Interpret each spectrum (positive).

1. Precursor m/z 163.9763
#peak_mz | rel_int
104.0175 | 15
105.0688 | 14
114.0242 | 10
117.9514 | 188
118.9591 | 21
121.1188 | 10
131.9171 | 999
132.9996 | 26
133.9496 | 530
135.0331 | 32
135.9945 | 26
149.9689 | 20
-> Likely inorganic or metal-containing ion. A better scan would help confirm this. Eluted at 1027 s.

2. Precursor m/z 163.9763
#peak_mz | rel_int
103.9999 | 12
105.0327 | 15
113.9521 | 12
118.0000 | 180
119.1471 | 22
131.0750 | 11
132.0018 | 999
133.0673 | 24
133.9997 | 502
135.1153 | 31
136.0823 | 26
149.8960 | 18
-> Likely inorganic or metal-containing ion. A better scan would help confirm this. Eluted at 1043 s.

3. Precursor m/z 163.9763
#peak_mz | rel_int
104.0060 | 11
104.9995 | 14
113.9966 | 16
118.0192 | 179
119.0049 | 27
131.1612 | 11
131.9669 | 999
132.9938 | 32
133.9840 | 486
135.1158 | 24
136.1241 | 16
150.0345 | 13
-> Likely inorganic or metal-containing ion. A better scan would help confirm this. Eluted at 1032 s.

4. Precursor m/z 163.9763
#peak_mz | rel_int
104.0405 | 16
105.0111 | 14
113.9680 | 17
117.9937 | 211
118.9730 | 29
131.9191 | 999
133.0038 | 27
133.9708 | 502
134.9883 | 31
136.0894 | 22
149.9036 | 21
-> Likely inorganic or metal-containing ion. A better scan would help confirm this. Eluted at 1040 s.

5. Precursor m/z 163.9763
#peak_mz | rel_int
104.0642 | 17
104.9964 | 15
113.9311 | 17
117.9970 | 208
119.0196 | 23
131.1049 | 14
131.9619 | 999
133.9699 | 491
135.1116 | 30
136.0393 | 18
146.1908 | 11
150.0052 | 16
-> Likely iron adduct ion: FeC3H8O4+. A better scan would help confirm this. Eluted at 1038 s.

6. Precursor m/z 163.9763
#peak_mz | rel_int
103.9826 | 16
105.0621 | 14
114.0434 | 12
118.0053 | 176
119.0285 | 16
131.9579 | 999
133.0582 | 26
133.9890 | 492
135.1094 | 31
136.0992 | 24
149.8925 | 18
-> Likely inorganic or metal-containing ion. A better scan would help confirm this. Eluted at 1034 s.

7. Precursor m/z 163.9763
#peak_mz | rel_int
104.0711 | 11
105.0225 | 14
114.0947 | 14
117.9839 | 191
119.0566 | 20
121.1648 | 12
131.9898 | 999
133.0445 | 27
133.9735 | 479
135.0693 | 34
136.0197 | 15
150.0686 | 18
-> Likely inorganic or metal-containing ion. A better scan would help confirm this. Eluted at 1029 s.

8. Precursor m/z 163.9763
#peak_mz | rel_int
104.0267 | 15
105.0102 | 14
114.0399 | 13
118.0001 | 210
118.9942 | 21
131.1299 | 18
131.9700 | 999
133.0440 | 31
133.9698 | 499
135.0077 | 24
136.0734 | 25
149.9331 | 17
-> Likely inorganic or metal-containing ion. A better scan would help confirm this. Eluted at 1030 s.

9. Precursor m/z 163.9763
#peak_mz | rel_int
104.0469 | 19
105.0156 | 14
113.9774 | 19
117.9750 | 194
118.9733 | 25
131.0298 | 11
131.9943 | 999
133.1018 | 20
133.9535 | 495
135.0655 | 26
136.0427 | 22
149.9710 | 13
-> Likely nickel adduct ion: NiC7H6O+. A better scan would help confirm this. Eluted at 1033 s.

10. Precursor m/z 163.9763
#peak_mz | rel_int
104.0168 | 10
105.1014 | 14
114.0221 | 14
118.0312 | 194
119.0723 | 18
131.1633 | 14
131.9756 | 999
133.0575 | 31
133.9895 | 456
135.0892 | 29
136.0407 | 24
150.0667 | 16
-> Likely inorganic or metal-containing ion. A better scan would help confirm this. Eluted at 1031 s.

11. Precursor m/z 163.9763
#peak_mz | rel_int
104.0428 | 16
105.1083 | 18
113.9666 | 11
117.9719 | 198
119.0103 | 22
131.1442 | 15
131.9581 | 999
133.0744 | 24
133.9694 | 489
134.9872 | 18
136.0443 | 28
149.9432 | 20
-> Likely inorganic or metal-containing ion. A better scan would help confirm this. Eluted at 1037 s.

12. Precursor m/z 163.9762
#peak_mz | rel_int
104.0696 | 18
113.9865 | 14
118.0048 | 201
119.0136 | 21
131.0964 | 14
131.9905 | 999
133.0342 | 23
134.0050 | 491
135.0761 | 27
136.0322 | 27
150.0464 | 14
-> Likely inorganic or metal-containing ion. A better scan would help confirm this. Eluted at 1041 s.

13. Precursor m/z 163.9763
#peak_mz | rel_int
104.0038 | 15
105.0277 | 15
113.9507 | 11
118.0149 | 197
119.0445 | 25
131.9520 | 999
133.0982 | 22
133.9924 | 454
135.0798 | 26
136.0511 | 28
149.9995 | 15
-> Likely inorganic or metal-containing ion. A better scan would help confirm this. Eluted at 1028 s.

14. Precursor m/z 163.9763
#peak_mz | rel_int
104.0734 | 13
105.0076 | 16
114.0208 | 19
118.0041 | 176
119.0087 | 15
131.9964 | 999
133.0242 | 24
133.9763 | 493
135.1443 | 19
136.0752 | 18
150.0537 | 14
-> Likely inorganic or metal-containing ion. A better scan would help confirm this. Eluted at 1036 s.

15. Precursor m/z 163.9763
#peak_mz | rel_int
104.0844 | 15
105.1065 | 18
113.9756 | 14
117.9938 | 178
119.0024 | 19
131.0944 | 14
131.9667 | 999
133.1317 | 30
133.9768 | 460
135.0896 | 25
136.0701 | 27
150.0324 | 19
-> Likely inorganic or metal-containing ion. A better scan would help confirm this. Eluted at 1042 s.

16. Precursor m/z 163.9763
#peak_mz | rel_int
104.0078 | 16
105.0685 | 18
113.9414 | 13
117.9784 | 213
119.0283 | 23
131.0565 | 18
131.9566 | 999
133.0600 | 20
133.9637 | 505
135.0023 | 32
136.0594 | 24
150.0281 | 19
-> Likely inorganic or metal-containing ion. A better scan would help confirm this. Eluted at 1035 s.

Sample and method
Species: Homo sapiens
MS platform: LTQ Orbitrap Velos (Thermo Scientific)
Material: maternal plasma
Data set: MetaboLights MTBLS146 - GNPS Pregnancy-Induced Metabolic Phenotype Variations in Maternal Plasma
